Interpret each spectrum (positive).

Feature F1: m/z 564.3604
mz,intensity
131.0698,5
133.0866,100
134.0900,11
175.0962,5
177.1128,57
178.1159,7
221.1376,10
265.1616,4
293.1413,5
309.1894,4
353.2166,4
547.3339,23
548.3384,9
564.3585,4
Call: [M+NH4]+ of C24H50O13, probably dodecaethylene glycol, OCCOCCOCCOCCOCCOCCOCCOCCOCCOCCOCCOCCO. Estimated probability 0.82. Eluted at 4.0 min.
Ranked candidates for C24H50O13 [M+NH4]+: dodecaethylene glycol, OCCOCCOCCOCCOCCOCCOCCOCCOCCOCCOCCOCCO, p=82%; other, p=18%
Annotated peaks: 131.0698 = C6H11O3+; 133.0866 = C6H13O3+; 175.0962 = C8H15O4+; 177.1128 = C8H17O4+; 221.1376 = C10H21O5+; 547.3339 = C24H51O13+ (loss of NH3); 564.3585 = precursor

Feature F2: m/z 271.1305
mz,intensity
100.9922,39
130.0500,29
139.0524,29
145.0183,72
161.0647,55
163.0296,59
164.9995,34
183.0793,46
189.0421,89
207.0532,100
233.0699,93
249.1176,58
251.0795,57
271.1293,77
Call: Probably not a sample metabolite as such: calcium adduct ion, CaC9H24N2O3Na+. Estimated probability 0.55. Eluted at 3.8 min.

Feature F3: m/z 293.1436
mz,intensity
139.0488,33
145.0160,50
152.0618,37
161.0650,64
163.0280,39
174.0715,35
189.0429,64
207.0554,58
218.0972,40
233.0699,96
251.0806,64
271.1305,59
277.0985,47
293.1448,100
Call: Likely metal adduct ion. Estimated probability 0.63. Eluted at 4.0 min.

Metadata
Organism or sample type: Homo sapiens
MS platform: maXis
Study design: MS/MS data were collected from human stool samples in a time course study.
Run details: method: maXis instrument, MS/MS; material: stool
Project: Human Stool Study from Human Stool
MassIVE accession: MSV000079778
